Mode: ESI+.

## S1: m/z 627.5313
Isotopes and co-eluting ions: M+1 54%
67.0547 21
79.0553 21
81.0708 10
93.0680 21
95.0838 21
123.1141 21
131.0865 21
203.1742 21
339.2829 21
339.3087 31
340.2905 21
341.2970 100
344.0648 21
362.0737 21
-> Fragments with one fitting formula: 81.0708 C6H9+, 79.0553 C6H7+, 67.0547 C5H7+. Eluted at 3.0 min.

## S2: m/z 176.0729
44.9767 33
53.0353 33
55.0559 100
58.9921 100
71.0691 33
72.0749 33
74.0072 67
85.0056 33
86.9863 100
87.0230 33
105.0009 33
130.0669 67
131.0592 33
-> The ion is C7H14NO2S+. This scan alone may not settle the call. Much of the strong signal is not assigned to this ion. Eluted at 3.1 min.

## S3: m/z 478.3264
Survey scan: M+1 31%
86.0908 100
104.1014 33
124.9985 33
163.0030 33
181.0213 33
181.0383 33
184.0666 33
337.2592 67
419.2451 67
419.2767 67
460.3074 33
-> The ion is C24H49NO6P+. This scan alone may not settle the call. Eluted at 3.1 min.

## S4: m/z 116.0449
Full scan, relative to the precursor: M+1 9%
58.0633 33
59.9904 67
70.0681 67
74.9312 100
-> Ion formula probably C3H6N3O2+. May be an in-source fragment. Much of the strong signal is not assigned to this ion. Eluted at 3.0 min.

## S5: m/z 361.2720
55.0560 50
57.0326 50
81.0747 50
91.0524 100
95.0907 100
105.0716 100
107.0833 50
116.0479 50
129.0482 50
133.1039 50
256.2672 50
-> Ion formula probably C21H38NaO3+. Much of the strong signal is not assigned to this ion. Eluted at 3.1 min.

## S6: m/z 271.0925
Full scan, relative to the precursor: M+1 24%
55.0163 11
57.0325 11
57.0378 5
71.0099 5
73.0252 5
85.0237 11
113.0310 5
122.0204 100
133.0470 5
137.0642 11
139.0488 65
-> Ion C11H15N2O6+, likely [M+H]+ of C11H14N2O6; structure open. (p = 0.82). Eluted at 3.1 min.
Peak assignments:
  55.0163 = C3H3O+
  57.0325 = C3H5O+
  139.0488 = C6H7N2O2+

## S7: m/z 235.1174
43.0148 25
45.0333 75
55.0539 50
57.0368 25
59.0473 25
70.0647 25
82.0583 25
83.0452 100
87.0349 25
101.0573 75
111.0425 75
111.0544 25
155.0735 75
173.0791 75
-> Neutral losses: C6H12O6 to 55.0539. Fragments with one fitting formula: 70.0647 C4H8N+, 55.0539 C4H7+, 45.0333 C2H5O+. Often a marker: 70.0647 (proline immonium); isomers are possible. Eluted at 3.1 min.

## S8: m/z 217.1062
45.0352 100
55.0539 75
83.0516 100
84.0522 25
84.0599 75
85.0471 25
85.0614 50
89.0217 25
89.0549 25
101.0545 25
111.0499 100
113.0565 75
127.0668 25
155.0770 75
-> Ion formula probably C10H17O5+. This scan alone may not settle the call. Much of the strong signal is not assigned to this ion. Eluted at 3.1 min.

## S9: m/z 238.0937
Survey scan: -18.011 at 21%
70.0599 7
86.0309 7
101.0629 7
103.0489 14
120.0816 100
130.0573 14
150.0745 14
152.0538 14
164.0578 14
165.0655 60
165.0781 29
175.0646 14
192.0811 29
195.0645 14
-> Fragments with one fitting formula: 103.0489 C3H7N2O2+. Formula candidates: C9H12N5O3+ (65% of fragment height). If right, neutral C9H11N5O3, [M+H]+. Eluted at 3.0 min.

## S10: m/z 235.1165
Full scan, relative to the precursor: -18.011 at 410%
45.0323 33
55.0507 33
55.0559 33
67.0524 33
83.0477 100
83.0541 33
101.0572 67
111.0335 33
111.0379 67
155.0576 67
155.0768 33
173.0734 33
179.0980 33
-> The ion is C10H19O6+. This scan alone may not settle the call. Much of the strong signal is not assigned to this ion. Eluted at 3.1 min.

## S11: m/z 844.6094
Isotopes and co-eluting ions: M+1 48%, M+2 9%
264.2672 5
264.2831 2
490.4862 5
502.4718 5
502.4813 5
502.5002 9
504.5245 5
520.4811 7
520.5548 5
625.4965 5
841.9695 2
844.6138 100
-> A weak lead: Hex2Cer 34:1;O2, C46H87NO13, [M+H-H2O]+. This scan alone may not settle the call. (p = 0.65). Eluted at 3.0 min.
Peak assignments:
  264.2672 = C18H34N+
  502.4813 = C30H64NO4+
  502.5002 = C34H64NO+
  844.6138 = C46H86NO12+ precursor

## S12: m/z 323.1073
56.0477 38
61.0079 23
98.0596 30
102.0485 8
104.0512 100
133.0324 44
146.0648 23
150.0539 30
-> Likely CSCCC(NC(=O)C(CCSC)NC(C)=O)C(=O)O or a close isomer (C12H22N2O4S2, [M+H]+). Class: Carboxylic acids and derivatives. (p = 0.77). Eluted at 3.2 min.
Peak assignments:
  98.0596 = C5H8NO+
  104.0512 = C4H10NS+
  133.0324 = C5H9O2S+
  146.0648 = C6H12NOS+
  150.0539 = C8H8NO2+
Possible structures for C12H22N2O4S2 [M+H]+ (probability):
  CSCCC(NC(=O)C(CCSC)NC(C)=O)C(=O)O, p=0.77
  something else, p=0.23

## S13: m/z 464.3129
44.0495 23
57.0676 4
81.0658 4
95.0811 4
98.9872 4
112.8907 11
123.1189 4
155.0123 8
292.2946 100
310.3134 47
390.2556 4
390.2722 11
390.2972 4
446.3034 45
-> Ion formula probably C23H47NO6P+. This scan alone may not settle the call. Eluted at 3.1 min.

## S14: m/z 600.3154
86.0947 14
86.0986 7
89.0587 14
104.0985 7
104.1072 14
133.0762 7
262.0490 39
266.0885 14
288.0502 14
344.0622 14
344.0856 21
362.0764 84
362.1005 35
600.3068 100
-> Fragments with one fitting formula: 104.1072 C5H14NO+, 89.0587 C4H9O2+, 86.0947 C5H12N+. Often a marker: 104.1072 (choline), 89.0587 (polyethylene glycol unit); isomers are possible. Eluted at 3.1 min.

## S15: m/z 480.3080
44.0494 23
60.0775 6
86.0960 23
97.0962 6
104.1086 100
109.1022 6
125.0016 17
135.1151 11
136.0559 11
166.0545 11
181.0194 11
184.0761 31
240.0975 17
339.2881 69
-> The ion is C23H47NO7P+. (p = 1.00). Eluted at 3.1 min.
Peak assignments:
  44.0494 = C2H6N+
  86.0960 = C5H12N+
  109.1022 = C8H13+
  135.1151 = C10H15+
  184.0761 = C12H10NO+
  240.0975 = C8H19NO5P+
  339.2881 = C21H39O3+

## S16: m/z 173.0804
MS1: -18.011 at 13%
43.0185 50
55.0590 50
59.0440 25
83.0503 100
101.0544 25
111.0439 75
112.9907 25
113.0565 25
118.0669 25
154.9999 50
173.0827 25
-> Tentatively 3,4-dimethoxy-5-hydroxybenzaldehyde, COC(=CO)C(=CCC=O)OC or a related isomer (C8H12O4, [M+H]+). (p = 0.61). Eluted at 3.1 min.
Peak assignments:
  43.0185 = C2H3O+
  83.0503 = C5H7O+ (C3H6O3 lost)
  111.0439 = C6H7O2+ (C2H6O2 lost)
  173.0827 = C8H13O4+ precursor
Possible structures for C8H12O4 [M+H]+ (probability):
  3,4-dimethoxy-5-hydroxybenzaldehyde, COC(=CO)C(=CCC=O)OC, p=0.38
  3-(methoxymethoxy)-2-methyl-2,3-dihydropyran-6-one, COCOC1C=CC(=O)OC1C, p=0.04
  something else, p=0.58

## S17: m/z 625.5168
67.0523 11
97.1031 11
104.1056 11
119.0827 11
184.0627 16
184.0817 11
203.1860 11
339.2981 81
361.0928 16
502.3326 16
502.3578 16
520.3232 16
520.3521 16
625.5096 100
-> Fragments with one fitting formula: 104.1056 C5H14NO+. Eluted at 3.1 min.

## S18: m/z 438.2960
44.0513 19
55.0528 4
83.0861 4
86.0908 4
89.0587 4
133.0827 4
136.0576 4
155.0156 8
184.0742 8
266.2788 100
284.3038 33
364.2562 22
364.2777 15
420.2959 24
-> Ion formula probably C21H45NO6P+. Eluted at 3.1 min.

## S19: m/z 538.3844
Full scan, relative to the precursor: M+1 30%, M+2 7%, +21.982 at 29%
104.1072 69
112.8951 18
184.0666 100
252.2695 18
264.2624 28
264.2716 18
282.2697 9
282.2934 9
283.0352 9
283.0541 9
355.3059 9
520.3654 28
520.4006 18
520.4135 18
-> Ion formula probably C27H57NO7P+. Much of the strong signal is not assigned to this ion. Eluted at 3.1 min.

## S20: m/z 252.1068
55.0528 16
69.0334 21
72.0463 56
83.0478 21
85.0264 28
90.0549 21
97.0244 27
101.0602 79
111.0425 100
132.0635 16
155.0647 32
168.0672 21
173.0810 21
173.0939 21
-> Neutral losses: C6H10O5 to 90.0549. Fragments with one fitting formula: 90.0549 C3H8NO2+, 55.0528 C4H7+. Eluted at 3.1 min.

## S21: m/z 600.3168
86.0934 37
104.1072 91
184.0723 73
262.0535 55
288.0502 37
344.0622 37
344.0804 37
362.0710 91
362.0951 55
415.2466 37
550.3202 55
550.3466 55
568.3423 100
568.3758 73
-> Fragments with one fitting formula: 104.1072 C5H14NO+. Often a marker: 104.1072 (choline); isomers are possible. Eluted at 3.1 min.

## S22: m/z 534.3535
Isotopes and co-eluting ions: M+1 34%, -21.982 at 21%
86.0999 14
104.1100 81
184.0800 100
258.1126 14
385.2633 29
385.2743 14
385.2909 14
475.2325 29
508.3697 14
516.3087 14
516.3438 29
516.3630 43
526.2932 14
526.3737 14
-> Ion formula probably C27H53NO7P+. This scan alone may not settle the call. Eluted at 3.1 min.

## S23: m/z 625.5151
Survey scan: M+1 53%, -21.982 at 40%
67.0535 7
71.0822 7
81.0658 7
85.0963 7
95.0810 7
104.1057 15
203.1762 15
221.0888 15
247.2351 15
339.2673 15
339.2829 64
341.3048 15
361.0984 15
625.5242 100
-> Ion formula probably C41H69O4+. This scan alone may not settle the call. Eluted at 3.0 min.

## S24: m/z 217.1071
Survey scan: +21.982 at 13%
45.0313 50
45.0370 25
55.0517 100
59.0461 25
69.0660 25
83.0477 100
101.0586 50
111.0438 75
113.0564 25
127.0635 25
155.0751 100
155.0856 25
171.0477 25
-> Ion formula probably C10H17O5+. Much of the strong signal is not assigned to this ion. Eluted at 3.0 min.

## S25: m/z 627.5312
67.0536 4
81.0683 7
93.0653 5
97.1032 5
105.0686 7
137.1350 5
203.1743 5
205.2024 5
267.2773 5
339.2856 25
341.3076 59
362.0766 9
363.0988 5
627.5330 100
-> Ion formula probably C41H71O4+. Eluted at 3.1 min.
Peak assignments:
  67.0536 = C5H7+
  81.0683 = C6H9+
  105.0686 = C8H9+
  339.2856 = C21H39O3+
  341.3076 = C21H41O3+
  627.5330 = C41H71O4+ precursor

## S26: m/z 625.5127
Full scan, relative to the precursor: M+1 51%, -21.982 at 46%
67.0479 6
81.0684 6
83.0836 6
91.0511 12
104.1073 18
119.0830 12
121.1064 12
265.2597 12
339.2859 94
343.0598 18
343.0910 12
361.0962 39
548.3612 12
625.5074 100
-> Fragments with one fitting formula: 104.1073 C5H14NO+. Often a marker: 104.1073 (choline); isomers are possible. Eluted at 3.1 min.

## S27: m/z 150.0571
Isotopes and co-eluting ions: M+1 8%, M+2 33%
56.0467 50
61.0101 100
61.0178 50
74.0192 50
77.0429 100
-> Ion formula probably C5H12NO2S+. (p = 0.61). Eluted at 3.2 min.
Peak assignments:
  61.0101 = C2H5S+ (C3H7NO2 lost)
  77.0429 = C3H9S+ (C2H3NO2 lost)

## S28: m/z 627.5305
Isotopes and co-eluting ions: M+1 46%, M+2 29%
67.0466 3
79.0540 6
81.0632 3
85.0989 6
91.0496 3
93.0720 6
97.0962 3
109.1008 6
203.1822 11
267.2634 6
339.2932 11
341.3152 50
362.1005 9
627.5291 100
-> Unassigned. Eluted at 3.1 min.

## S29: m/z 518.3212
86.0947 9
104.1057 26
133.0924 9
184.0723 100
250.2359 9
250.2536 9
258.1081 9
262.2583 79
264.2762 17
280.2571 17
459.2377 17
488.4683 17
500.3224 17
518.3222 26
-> The ion is C24H50NNaO7P+. This ion alone may not settle the call. The spectrum may be mixed. Eluted at 3.0 min.

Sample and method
Source: Homo sapiens
Acquired on: ABI Sciex 6600 TripleTOF
Sample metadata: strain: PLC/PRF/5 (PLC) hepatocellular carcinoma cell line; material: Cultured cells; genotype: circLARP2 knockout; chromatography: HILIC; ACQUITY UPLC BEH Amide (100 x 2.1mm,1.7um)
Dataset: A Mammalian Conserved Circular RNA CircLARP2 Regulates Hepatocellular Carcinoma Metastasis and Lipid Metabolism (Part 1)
